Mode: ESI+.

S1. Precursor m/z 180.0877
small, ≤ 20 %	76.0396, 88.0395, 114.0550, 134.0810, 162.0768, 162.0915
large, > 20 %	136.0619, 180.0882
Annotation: Ion formula probably C7H10N5O+. It comes off at 20 s.
Candidates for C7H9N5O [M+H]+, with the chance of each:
- 2-(6-aminopurin-9-yl)ethanol, Nc1ncnc2c1ncn2CCO 0.29
- 2-(6-imino-7H-purin-1-yl)ethanol, N=c1c2[nH]cnc2ncn1CCO 0.11
- other 0.60
Annotated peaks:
- 180.0882 C7H10N5O+ precursor
- 162.0768 C7H8N5+ (loss of H2O)
- 136.0619 C5H6N5+ (loss of C2H4O)

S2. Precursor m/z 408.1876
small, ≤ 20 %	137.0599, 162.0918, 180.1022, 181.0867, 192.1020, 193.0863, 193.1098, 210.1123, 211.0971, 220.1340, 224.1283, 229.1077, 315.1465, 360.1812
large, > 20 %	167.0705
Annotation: Ion formula probably C17H30NO10+. It comes off at 35 s.
Candidates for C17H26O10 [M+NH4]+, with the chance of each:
- COc1cc(CC(O)CO)cc(OC)c1OC1OC(CO)C(O)C(O)C1O 0.21
- other 0.79
Annotated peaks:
- 229.1077 C11H17O5+
- 211.0971 C11H15O4+
- 210.1123 C11H16NO3+
- 193.0863 C11H13O3+
- 167.0705 C9H11O3+
- 162.0918 C10H12NO+

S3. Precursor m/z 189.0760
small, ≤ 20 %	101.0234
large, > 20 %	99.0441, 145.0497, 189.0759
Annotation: Ion formula probably C8H13O5+. It comes off at 36 s.
Candidates, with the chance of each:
- 1,4,7-trioxacycloundecane-8,11-dione, O=C1CCC(=O)OCCOCCO1 as [M+H]+ 0.30
- bis(2-hydroxyethyl) butanedioate, O=C(CCC(=O)OCCO)OCCO as [M+H-H2O]+ 0.09
- other 0.61
Annotated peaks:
- 189.0759 C8H13O5+ precursor
- 145.0497 C6H9O4+ (loss of C2H4O)
- 101.0234 C4H5O3+ (loss of C4H8O2)
- 99.0441 C5H7O2+ (loss of C3H6O3)

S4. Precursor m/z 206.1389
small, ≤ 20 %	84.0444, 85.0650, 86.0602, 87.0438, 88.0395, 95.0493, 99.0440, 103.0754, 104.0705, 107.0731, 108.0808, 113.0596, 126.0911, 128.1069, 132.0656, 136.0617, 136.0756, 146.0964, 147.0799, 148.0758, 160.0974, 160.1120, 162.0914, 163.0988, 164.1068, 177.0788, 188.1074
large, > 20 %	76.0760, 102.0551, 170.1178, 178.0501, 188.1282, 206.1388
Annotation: Likely Dexpanthenol, CC(C)(CO)C(O)C(=O)NCCCO (C9H19NO4, [M+H]+). It comes off at 38 s.
Candidates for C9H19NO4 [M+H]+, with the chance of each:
- Dexpanthenol, CC(C)(CO)C(O)C(=O)NCCCO 0.71
- CC(O)CNC(=O)C(O)C(C)(C)CO (in silico) 0.03
- 2,4-dihydroxy-2-(3-hydroxypropylamino)-3,3-dimethylbutanal, CC(C)(CO)C(O)(C=O)NCCCO 0.03
- 2,4-dihydroxy-N-(3-hydroxypropyl)-2,3-dimethylbutanamide, CC(CO)C(C)(O)C(=O)NCCCO 0.03
- other 0.20
Annotated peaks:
- 206.1388 C9H20NO4+ precursor
- 188.1282 C9H18NO3+ (loss of H2O)
- 170.1178 C9H16NO2+ (loss of 2 H2O)
- 132.0656 C5H10NO3+ (piece *C(O)C(=O)NCCCO)
- 128.1069 C7H14NO+ (loss of C2H6O3)
- 108.0808 C7H10N+ (loss of C2H10O4)
- 103.0754 C5H11O2+ (piece *C(O)C(C)(C)CO)
- 102.0551 C4H8NO2+ (piece *C(=O)NCCCO)
- 99.0440 C5H7O2+
- 95.0493 C6H7O+
- 88.0395 C3H6NO2+
- 85.0650 C5H9O+
- 76.0760 C3H10NO+

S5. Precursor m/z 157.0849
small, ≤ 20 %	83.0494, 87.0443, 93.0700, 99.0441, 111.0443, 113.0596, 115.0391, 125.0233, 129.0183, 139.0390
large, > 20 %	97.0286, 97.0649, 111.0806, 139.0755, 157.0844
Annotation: Small ions: 111.0806 C7H11O+, 111.0443 C6H7O2+, 97.0649 C6H9O+, 97.0286 C5H5O2+. It comes off at 39 s.

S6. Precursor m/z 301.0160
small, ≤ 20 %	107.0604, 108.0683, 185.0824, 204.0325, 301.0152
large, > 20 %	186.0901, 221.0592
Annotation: Ranked ion formulas (unconfirmed): C10H10ClN4O3S+ (score 0.31, explains 92%). Neutral losses: SO3 to 221.0592. It comes off at 42 s.

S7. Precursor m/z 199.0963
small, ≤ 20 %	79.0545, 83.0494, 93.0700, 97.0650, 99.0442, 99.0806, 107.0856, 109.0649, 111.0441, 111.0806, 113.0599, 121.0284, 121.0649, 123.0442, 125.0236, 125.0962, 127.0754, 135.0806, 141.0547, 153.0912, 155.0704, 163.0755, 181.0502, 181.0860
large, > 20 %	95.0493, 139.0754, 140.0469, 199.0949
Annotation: Ion C10H15O4+, likely [M+H]+ of C10H14O4; structure open. A better scan would help confirm this. It comes off at 43 s.
Annotated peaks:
- 199.0949 C10H15O4+ precursor
- 181.0860 C10H13O3+ (loss of H2O)
- 163.0755 C10H11O2+ (loss of 2 H2O)
- 155.0704 C8H11O3+ (loss of C2H4O)
- 153.0912 C9H13O2+ (loss of CH2O2)
- 141.0547 C7H9O3+ (loss of C3H6O)
- 140.0469 C7H8O3+•
- 139.0754 C8H11O2+ (loss of C2H4O2)
- 125.0236 C6H5O3+ (loss of C4H10O)
- 123.0442 C7H7O2+ (loss of C3H8O2)
- 121.0649 C8H9O+ (loss of C2H6O3)
- 111.0806 C7H11O+ (loss of C3H4O3)
- 109.0649 C7H9O+ (loss of C3H6O3)
- 107.0856 C8H11+ (loss of C2H4O4)
- 99.0806 C6H11O+
- 99.0442 C5H7O2+
- 97.0650 C6H9O+
- 95.0493 C6H7O+
- 93.0700 C7H9+

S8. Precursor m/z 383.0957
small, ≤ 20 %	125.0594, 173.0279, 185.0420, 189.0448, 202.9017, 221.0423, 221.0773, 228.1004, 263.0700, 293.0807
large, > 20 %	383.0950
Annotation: Likely COc1cc(C(=O)OC2OC(CO)C(O)C(O)C2O)cc(O)c1OC or a close isomer (C15H20O10, [M+Na]+). It comes off at 44 s.
Candidates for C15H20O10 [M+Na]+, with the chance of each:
- Glucosyringic acid, COc1cc(C(=O)O)cc(OC)c1OC1OC(CO)C(O)C(O)C1O 0.14
- Benzoic acid + 1O, 2MeO, O-Hex, COc1cc(C(=O)OC2OC(CO)C(O)C(O)C2O)cc(OC)c1O 0.11
- COc1cc(C(=O)OC2OC(CO)C(O)C(O)C2O)cc(O)c1OC 0.06
- other 0.69
Annotated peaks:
- 383.0950 C15H20NaO10+ precursor
- 221.0423 C9H10NaO5+
- 185.0420 C6H10NaO5+
- 125.0594 C7H9O2+

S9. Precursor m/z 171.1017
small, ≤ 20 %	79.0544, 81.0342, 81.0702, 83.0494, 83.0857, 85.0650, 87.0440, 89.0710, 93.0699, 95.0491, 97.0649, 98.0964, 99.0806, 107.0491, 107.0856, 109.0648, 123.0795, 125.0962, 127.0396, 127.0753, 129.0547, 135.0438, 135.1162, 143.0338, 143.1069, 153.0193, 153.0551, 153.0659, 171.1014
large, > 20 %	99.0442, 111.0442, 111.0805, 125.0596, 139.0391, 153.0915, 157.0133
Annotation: Ion C9H15O3+, likely [M+H]+ of C9H14O3; structure open. It comes off at 45 s.
Annotated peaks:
- 171.1014 C9H15O3+ precursor
- 153.0915 C9H13O2+ (loss of H2O)
- 127.0753 C7H11O2+ (loss of C2H4O)
- 127.0396 C6H7O3+ (loss of C3H8)
- 125.0596 C7H9O2+ (loss of C2H6O)
- 111.0805 C7H11O+ (loss of C2H4O2)
- 111.0442 C6H7O2+ (loss of C3H8O)
- 109.0648 C7H9O+ (loss of C2H6O2)
- 107.0856 C8H11+ (loss of CH2O2 + H2O)
- 107.0491 C7H7O+ (loss of C2H8O2)
- 99.0806 C6H11O+ (loss of C3H4O2)
- 99.0442 C5H7O2+ (loss of C4H8O)
- 97.0649 C6H9O+ (loss of C3H6O2)
- 95.0491 C6H7O+ (loss of C3H8O2)
- 93.0699 C7H9+ (loss of C2H6O3)
- 85.0650 C5H9O+ (loss of C4H6O2)
- 83.0857 C6H11+ (loss of C3H4O3)
- 83.0494 C5H7O+ (loss of C4H8O2)
- 81.0702 C6H9+ (loss of C3H6O3)
- 79.0544 C6H7+ (loss of C3H8O3)

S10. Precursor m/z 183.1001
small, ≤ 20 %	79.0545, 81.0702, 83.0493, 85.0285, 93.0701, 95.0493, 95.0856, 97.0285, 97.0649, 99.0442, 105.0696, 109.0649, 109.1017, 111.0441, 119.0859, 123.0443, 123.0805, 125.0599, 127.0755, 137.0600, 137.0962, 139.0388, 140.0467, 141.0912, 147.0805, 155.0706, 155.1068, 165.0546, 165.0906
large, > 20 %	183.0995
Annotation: Neutral losses: H2O to 165.0906. Small ions: 155.1068 C9H15O2+, 155.0706 C8H11O3+, 141.0912 C8H13O2+, 137.0962 C9H13O+, 127.0755 C7H11O2+, 125.0599 C7H9O2+, 123.0443 C7H7O2+, 119.0859 C9H11+, 111.0441 C6H7O2+, 109.1017 C8H13+, 109.0649 C7H9O+, 105.0696 C8H9+, 99.0442 C5H7O2+, 97.0649 C6H9O+, 97.0285 C5H5O2+, 95.0856 C7H11+, 95.0493 C6H7O+, 93.0701 C7H9+, 83.0493 C5H7O+, 81.0702 C6H9+. It comes off at 47 s.

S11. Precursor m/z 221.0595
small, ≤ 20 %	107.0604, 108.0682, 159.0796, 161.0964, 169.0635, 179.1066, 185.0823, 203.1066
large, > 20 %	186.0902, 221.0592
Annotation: Ion C10H10ClN4+, likely [M+H]+ of C10H9ClN4; structure open. A better scan would help confirm this. It comes off at 47 s.
Annotated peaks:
- 221.0592 C10H10ClN4+ precursor
- 186.0902 C10H10N4+•
- 185.0823 C10H9N4+ (loss of HCl)
- 108.0682 C6H8N2+•

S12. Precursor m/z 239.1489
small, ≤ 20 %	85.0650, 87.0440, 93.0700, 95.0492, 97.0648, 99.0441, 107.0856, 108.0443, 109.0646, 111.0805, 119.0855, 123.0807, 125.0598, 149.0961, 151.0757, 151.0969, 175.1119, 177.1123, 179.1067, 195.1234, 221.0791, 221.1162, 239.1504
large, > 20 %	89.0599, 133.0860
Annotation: Likely pentaethylene glycol, OCCOCCOCCOCCOCCO (C10H22O6, [M+H]+). Class: Organooxygen compounds. It comes off at 48 s.
Candidates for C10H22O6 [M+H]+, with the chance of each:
- pentaethylene glycol, OCCOCCOCCOCCOCCO 0.85
- other 0.15
Annotated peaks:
- 239.1504 C10H23O6+ precursor
- 95.0492 C6H7O+
- 89.0599 C4H9O2+ (piece *CCOCCO)
- 87.0440 C4H7O2+

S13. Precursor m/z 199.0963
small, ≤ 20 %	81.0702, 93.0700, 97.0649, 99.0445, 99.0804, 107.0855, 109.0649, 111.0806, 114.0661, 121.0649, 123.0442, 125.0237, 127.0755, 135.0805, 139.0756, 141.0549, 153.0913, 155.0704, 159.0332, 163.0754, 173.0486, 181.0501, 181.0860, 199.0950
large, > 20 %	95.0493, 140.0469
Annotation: Ion C10H15O4+, likely [M+H]+ of C10H14O4; structure open. A better scan would help confirm this. It comes off at 49 s.
Annotated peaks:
- 199.0950 C10H15O4+ precursor
- 181.0860 C10H13O3+ (loss of H2O)
- 155.0704 C8H11O3+ (loss of C2H4O)
- 153.0913 C9H13O2+ (loss of CH2O2)
- 140.0469 C7H8O3+•
- 139.0756 C8H11O2+ (loss of C2H4O2)
- 125.0237 C6H5O3+ (loss of C4H10O)
- 123.0442 C7H7O2+ (loss of C3H8O2)
- 111.0806 C7H11O+ (loss of C3H4O3)
- 109.0649 C7H9O+ (loss of C3H6O3)
- 99.0804 C6H11O+
- 95.0493 C6H7O+
- 93.0700 C7H9+

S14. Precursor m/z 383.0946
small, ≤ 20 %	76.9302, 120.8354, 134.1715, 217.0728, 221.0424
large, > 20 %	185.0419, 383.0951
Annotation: Tentatively COc1cc(C(=O)OC2OC(CO)C(O)C(O)C2O)cc(O)c1OC or a related isomer (C15H20O10, [M+Na]+). It comes off at 50 s.
Candidates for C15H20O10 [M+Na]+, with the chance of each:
- Benzoic acid + 1O, 2MeO, O-Hex, COc1cc(C(=O)OC2OC(CO)C(O)C(O)C2O)cc(OC)c1O 0.05
- COc1cc(C(=O)OC2OC(CO)C(O)C(O)C2O)cc(O)c1OC 0.04
- Glucosyringic acid, COc1cc(C(=O)O)cc(OC)c1OC1OC(CO)C(O)C(O)C1O 0.03
- other 0.88
Annotated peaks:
- 383.0951 C15H20NaO10+ precursor
- 221.0424 C9H10NaO5+
- 185.0419 C6H10NaO5+

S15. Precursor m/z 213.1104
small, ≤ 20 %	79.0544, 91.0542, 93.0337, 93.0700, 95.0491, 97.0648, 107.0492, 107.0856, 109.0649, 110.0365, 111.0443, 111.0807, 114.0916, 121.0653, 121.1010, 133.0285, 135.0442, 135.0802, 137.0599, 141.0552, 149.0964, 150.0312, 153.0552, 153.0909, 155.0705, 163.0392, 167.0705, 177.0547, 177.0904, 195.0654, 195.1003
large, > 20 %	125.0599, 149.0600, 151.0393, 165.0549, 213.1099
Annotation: Ion formula probably C9H18NaO4+. A better scan would help confirm this. Much of the strong signal is not assigned to this ion. It comes off at 53 s.

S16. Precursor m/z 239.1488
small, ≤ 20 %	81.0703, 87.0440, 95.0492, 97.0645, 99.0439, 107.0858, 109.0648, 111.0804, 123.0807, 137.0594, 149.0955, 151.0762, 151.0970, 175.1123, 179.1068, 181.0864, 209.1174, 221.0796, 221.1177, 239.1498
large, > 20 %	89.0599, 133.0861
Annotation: Likely pentaethylene glycol, OCCOCCOCCOCCOCCO (C10H22O6, [M+H]+). Class: Organooxygen compounds. It comes off at 54 s.
Candidates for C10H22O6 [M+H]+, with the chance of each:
- pentaethylene glycol, OCCOCCOCCOCCOCCO 0.87
- other 0.13
Annotated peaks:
- 239.1498 C10H23O6+ precursor
- 111.0804 C7H11O+
- 99.0439 C5H7O2+
- 95.0492 C6H7O+
- 89.0599 C4H9O2+ (piece *CCOCCO)

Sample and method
Study organism: Homo sapiens
Mass spectrometer: Q Exactive
Material: surface swab
Setting: house
Extract: ethanol
Project: Homechem LCMS data
Tags: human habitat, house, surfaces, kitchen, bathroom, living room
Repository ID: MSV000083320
